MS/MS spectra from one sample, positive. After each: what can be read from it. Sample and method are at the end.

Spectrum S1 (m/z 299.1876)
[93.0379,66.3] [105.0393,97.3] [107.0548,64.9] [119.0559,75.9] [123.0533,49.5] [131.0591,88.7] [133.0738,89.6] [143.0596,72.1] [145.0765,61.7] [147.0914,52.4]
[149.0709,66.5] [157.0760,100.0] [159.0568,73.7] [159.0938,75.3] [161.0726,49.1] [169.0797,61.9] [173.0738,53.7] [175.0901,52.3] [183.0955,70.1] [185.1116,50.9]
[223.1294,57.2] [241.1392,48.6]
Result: Fragments with one fitting formula: 157.0760 C10H9N2+, 145.0765 C9H9N2+. It comes off at 203 s.

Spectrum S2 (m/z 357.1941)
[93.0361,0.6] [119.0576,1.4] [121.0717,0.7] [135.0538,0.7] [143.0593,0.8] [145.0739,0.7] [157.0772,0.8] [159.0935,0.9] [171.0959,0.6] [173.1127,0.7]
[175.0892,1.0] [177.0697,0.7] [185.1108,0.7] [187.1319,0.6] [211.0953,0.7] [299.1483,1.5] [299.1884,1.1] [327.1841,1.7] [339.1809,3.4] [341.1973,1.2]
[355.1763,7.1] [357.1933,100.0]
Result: Tentative formulas, best first: C19H25N4O3+ (52% of fragment height). It comes off at 196 s.

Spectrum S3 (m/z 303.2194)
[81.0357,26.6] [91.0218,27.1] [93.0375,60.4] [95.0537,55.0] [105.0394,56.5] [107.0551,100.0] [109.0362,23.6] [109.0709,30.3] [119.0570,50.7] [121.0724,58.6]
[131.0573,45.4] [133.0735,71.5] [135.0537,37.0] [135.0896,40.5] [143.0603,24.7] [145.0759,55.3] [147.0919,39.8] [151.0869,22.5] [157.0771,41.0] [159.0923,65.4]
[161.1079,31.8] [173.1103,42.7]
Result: Fragments with one fitting formula: 151.0869 C8H11N2O+, 145.0759 C9H9N2+, 143.0603 C9H7N2+. It comes off at 195 s.

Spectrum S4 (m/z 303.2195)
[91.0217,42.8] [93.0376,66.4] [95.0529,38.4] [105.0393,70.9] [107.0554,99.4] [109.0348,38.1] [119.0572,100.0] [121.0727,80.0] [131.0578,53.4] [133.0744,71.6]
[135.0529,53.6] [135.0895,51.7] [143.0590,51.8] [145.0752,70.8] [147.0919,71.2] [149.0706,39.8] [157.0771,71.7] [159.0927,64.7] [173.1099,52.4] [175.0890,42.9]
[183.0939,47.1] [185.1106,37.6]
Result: Not annotated. It comes off at 204 s.

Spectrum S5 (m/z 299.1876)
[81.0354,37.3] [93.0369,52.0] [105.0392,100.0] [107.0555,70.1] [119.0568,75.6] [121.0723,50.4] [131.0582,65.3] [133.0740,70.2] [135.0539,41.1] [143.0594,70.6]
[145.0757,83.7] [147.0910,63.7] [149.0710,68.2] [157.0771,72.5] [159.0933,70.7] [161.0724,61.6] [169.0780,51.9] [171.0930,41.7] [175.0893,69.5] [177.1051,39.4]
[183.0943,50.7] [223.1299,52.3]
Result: Fragments with one fitting formula: 145.0757 C9H9N2+. It comes off at 198 s.

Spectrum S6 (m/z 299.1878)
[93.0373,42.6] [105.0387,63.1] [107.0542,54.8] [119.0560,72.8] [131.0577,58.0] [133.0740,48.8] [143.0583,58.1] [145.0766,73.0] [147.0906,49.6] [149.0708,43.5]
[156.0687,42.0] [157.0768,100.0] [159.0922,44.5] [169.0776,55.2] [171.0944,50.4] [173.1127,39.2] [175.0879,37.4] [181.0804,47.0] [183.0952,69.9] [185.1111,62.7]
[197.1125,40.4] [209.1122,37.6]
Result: Fragments with one fitting formula: 159.0922 C10H11N2+, 145.0766 C9H9N2+. It comes off at 205 s.

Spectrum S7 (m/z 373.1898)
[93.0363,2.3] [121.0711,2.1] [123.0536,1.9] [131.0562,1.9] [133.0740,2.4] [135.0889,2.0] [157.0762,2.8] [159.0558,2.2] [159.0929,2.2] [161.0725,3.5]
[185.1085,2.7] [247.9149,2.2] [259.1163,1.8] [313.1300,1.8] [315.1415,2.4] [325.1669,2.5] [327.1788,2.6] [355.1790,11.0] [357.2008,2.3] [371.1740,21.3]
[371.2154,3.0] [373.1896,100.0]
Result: Precursor loses H2O to 355.1790. Fragments with one fitting formula: 157.0762 C10H9N2+. It comes off at 195 s.

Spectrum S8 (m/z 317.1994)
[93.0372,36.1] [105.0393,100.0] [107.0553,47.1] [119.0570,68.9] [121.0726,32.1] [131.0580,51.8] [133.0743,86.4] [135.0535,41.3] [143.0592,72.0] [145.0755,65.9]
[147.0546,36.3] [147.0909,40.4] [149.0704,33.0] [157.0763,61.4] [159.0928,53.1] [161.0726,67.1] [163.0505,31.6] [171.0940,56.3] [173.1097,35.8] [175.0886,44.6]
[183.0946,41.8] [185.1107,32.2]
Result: Fragments with one fitting formula: 157.0763 C10H9N2+, 145.0755 C9H9N2+. It comes off at 202 s.

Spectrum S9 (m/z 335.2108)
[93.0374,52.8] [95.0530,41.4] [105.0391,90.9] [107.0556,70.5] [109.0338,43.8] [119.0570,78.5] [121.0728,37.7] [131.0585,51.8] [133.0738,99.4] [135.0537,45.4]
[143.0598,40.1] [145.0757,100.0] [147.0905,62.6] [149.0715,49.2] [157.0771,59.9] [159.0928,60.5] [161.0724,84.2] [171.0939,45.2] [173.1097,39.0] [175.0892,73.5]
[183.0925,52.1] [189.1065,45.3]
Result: Fragments with one fitting formula: 145.0757 C9H9N2+, 143.0598 C9H7N2+. It comes off at 199 s.

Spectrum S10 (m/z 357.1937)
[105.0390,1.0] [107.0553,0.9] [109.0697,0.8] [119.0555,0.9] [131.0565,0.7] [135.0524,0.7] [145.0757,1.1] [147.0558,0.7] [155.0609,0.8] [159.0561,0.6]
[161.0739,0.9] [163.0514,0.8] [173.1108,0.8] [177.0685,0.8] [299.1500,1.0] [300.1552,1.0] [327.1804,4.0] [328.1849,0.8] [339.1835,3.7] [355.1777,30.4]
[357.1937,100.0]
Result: Precursor loses H2O to 339.1835. Tentative formulas, best first: C17H30N2O4P+ (48% of fragment height). It comes off at 201 s.

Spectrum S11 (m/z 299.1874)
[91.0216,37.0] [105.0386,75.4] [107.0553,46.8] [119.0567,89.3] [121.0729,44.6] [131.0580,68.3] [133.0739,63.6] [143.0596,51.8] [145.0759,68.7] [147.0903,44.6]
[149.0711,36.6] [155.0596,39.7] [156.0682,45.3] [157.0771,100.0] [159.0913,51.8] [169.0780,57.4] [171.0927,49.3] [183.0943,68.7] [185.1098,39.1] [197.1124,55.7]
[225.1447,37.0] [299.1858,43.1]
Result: Fragments with one fitting formula: 159.0913 C10H11N2+, 145.0759 C9H9N2+. It comes off at 207 s.

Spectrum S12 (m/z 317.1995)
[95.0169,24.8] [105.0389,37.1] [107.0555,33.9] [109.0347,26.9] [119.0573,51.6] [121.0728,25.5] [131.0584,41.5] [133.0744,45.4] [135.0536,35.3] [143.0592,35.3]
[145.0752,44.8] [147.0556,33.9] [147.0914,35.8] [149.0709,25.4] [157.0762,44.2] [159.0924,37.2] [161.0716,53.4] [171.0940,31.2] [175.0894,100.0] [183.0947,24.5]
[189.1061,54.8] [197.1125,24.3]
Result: Fragments with one fitting formula: 157.0762 C10H9N2+. It comes off at 193 s.

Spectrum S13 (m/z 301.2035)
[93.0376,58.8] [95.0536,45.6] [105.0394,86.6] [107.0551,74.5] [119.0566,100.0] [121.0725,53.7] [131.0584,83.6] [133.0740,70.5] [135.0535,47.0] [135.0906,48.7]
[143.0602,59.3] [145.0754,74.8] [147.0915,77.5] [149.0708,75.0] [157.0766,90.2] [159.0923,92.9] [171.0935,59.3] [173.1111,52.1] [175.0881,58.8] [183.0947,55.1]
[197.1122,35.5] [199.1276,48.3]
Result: Fragments with one fitting formula: 143.0602 C9H7N2+. It comes off at 193 s.

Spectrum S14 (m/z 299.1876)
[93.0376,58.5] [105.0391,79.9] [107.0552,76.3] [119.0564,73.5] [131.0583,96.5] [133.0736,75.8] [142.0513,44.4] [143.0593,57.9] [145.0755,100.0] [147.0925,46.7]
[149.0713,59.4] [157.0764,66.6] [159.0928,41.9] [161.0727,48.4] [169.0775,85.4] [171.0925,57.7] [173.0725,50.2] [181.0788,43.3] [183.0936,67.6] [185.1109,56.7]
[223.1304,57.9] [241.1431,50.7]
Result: Fragments with one fitting formula: 157.0764 C10H9N2+, 145.0755 C9H9N2+. It comes off at 202 s.

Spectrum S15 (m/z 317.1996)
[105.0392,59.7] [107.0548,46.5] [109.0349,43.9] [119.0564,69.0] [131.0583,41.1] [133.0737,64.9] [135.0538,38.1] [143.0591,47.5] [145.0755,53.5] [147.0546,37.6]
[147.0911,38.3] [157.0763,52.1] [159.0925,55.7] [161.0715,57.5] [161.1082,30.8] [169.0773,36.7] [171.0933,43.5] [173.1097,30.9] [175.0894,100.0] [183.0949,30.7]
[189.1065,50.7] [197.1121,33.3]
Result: Fragments with one fitting formula: 157.0763 C10H9N2+, 145.0755 C9H9N2+. It comes off at 195 s.

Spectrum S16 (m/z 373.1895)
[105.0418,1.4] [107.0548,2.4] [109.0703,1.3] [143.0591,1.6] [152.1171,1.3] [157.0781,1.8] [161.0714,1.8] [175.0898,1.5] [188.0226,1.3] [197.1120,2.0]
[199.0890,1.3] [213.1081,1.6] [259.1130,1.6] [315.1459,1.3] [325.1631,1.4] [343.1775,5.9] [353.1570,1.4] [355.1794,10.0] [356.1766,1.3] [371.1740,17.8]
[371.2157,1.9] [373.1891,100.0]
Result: Precursor loses CH2O to 343.1775. It comes off at 194 s.

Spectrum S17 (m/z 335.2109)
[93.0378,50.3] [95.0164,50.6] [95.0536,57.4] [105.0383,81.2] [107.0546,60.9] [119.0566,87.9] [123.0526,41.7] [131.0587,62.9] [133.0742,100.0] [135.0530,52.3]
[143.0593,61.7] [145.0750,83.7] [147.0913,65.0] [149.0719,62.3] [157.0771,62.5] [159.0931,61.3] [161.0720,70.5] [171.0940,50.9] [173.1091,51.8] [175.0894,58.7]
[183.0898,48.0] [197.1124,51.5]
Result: Not annotated. It comes off at 203 s.

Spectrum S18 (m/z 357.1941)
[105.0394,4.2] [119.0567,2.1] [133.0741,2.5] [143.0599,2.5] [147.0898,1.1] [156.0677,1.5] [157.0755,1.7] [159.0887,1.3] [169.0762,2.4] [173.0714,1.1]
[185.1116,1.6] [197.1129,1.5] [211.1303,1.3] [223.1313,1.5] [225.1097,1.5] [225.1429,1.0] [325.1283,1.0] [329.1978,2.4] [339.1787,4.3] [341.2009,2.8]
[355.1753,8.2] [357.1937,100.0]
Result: Precursor loses CO to 329.1978. Fragments with one fitting formula: 157.0755 C10H9N2+, 143.0599 C9H7N2+. It comes off at 194 s.

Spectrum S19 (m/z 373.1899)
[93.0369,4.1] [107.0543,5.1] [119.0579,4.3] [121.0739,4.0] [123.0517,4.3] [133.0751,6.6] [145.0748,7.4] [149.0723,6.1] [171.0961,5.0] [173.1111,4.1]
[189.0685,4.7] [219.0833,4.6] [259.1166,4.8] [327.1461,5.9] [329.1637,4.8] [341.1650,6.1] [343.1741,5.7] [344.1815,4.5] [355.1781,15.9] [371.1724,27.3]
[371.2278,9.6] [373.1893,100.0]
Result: Precursor loses H2O to 355.1781. It comes off at 205 s.

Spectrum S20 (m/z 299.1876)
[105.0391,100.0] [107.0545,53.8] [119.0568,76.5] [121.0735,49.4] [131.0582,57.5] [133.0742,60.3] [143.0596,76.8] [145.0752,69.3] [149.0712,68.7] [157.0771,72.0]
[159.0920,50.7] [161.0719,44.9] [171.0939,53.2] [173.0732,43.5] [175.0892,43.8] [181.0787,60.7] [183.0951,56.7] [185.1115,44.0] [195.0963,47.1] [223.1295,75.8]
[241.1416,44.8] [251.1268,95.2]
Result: Fragments with one fitting formula: 159.0920 C10H11N2+. It comes off at 200 s.

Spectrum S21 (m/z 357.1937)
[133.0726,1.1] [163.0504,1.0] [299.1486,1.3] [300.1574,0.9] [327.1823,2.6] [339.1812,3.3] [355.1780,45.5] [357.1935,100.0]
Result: Tentative formulas, best first: C17H30N2O4P+ (57% of fragment height). It comes off at 199 s.

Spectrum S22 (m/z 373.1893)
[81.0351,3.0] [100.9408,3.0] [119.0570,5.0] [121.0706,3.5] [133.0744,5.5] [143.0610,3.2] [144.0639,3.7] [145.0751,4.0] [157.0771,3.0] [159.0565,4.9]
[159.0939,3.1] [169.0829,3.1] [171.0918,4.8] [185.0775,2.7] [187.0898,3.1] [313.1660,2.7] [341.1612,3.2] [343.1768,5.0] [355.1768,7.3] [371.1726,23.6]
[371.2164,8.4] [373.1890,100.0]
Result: Precursor loses H2O to 355.1768, CH4O to 341.1612. Fragments with one fitting formula: 171.0918 C11H11N2+. It comes off at 206 s.

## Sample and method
Organism: Sarcophyton trocheliophorum
Acquired on: maXis
Run details: method: C18 reverse phase, ESI positive, maXis; material: soft coral crude extract; setting: Short Drop-Off; latitude and longitude as deposited: 7.27 N, 134.53 E; extract: dichloromethane-methanol (1:1)
Study: Sarcophyton coral samples from Palau
